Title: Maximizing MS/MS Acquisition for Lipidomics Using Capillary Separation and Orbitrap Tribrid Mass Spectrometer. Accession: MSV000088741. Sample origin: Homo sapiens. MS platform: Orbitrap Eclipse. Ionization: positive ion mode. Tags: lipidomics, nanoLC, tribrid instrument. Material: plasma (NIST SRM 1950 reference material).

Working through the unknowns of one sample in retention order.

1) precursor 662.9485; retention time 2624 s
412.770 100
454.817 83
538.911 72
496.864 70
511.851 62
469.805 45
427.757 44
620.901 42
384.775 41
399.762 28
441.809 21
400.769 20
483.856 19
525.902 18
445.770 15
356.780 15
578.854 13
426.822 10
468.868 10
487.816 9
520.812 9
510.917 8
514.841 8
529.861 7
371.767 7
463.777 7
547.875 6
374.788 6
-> Reads as inorganic or metal-containing ion.

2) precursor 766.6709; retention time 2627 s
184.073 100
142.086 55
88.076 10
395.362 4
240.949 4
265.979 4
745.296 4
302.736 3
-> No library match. Formula: undetermined. Low-mass fragments fit 142.086 C7H12NO2+, 88.076 C4H10NO+.

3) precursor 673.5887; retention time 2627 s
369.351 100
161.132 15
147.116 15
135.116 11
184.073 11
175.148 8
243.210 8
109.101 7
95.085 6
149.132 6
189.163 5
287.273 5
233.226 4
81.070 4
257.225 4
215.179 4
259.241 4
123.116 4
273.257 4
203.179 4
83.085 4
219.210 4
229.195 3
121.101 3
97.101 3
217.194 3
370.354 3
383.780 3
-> A weak lead: CE 18:1, C45H78O2, [M+Na]+. This ion alone may not settle the call.
Peak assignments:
- 369.351: C27H45+
- 287.273: C21H35+
- 259.241: C19H31+
- 257.225: C19H29+
- 243.210: C18H27+
- 233.226: C17H29+
- 215.179: C16H23+
- 189.163: C14H21+
- 175.148: C13H19+
- 161.132: C12H17+
- 149.132: C11H17+
- 147.116: C11H15+
- 135.116: C10H15+
- 123.116: C9H15+
- 109.101: C8H13+
- 95.085: C7H11+
- 81.070: C6H9+

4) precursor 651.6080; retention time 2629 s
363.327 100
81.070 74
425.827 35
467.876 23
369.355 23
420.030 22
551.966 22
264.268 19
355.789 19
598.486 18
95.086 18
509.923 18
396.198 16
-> Ion formula C45H79O2+; adduct and structure open.

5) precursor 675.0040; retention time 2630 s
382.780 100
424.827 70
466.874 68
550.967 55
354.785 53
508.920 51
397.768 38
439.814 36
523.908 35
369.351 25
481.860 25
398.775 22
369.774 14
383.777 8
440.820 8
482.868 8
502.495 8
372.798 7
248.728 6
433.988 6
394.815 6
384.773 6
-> Reads as inorganic or metal-containing ion.

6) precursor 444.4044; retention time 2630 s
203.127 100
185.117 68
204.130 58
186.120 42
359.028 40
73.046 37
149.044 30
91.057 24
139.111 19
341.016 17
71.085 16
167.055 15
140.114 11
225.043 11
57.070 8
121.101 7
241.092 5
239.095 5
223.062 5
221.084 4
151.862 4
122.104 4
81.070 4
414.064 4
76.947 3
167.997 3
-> Ion C26H54NO4+, likely [M+NH4]+ of C26H50O4; structure open. Much of the strong signal is not assigned to this ion.

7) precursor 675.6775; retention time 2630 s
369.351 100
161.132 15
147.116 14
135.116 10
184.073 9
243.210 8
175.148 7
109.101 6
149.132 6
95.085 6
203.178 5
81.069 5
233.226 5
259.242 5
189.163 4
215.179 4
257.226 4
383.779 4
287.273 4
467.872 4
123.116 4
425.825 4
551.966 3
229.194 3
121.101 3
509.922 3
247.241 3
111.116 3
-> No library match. Formula candidates: C44H87N2O2+ (88% of fragment height). Low-mass fragments fit 161.132 C12H17+, 149.132 C11H17+, 147.116 C11H15+, 135.116 C10H15+, 109.101 C8H13+, 95.085 C7H11+.

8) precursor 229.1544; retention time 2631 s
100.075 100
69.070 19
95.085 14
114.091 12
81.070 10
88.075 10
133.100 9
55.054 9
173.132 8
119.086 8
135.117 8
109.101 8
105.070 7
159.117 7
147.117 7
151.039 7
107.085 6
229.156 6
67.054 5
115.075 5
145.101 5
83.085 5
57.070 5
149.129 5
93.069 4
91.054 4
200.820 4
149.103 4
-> Ion formula probably C11H21N2O3+. This scan alone may not settle the call.
Peak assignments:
- 229.156: C11H21N2O3+ precursor
- 149.129: C6H17N2O2+
- 135.117: C10H15+
- 133.100: C10H13+
- 119.086: C9H11+
- 115.075: C6H11O2+
- 114.091: C6H12NO+
- 109.101: C8H13+
- 107.085: C8H11+
- 105.070: C8H9+
- 100.075: C5H10NO+
- 95.085: C7H11+
- 88.075: C4H10NO+
- 83.085: C6H11+
- 81.070: C6H9+
- 69.070: C5H9+
- 67.054: C5H7+
- 57.070: C4H9+
- 55.054: C4H7+

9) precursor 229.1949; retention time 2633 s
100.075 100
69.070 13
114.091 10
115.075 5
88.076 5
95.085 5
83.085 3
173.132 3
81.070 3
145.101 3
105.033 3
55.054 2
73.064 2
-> Ion formula probably C17H25+. The call may need more than this one scan. Much of the strong signal is not assigned to this ion.

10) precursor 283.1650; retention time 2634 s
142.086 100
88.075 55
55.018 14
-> Ion formula probably C14H23N2O4+.
Peak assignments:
- 142.086: C7H12NO2+
- 88.075: C4H10NO+
- 55.018: C3H3O+

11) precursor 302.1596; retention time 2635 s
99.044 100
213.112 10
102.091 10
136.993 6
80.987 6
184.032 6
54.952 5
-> Ion formula probably C14H24NO6+.
Peak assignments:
- 213.112: C11H17O4+
- 102.091: C5H12NO+
- 99.044: C5H7O2+

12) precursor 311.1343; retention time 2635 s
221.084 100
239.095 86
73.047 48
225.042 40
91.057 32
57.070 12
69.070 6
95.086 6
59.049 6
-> Reads as siloxane background ion.

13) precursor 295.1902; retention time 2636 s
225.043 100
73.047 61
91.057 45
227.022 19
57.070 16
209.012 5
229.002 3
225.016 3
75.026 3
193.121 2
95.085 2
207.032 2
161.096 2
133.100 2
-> Reads as siloxane background ion.

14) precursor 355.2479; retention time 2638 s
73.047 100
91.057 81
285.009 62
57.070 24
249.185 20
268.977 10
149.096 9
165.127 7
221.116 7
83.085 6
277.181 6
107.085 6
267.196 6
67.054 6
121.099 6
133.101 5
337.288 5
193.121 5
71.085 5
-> Reads as siloxane background ion.

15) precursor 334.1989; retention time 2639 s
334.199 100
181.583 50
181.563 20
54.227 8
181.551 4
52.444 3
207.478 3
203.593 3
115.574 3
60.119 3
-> Ion formula probably C17H29NNaO4+. This ion alone may not settle the call.

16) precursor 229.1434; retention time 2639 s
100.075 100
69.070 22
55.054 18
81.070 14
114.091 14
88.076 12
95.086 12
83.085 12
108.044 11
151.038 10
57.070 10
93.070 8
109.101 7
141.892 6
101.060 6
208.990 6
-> Ion formula probably C12H21O4+. This ion alone may not settle the call. Much of the strong signal is not assigned to this ion.

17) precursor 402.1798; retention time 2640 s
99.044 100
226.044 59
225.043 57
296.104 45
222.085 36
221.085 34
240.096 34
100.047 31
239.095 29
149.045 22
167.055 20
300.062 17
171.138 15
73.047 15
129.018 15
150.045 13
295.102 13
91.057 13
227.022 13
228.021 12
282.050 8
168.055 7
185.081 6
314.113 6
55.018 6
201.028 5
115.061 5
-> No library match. Formula: undetermined. Low-mass fragments fit 171.138 C10H19O2+, 168.055 C10H6N3+, 129.018 C5H5O4+, 99.044 C5H7O2+, 55.018 C3H3O+.

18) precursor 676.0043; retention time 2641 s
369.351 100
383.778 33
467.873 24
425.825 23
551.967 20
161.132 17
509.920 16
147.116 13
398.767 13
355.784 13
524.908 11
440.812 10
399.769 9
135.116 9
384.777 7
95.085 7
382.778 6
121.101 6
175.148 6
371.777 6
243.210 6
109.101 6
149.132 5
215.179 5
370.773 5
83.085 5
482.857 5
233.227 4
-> Reads as inorganic or metal-containing ion.

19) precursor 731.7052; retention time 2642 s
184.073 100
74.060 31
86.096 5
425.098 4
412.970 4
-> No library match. Formula: undetermined. Low-mass fragments fit 86.096 C5H12N+, 74.060 C3H8NO+.
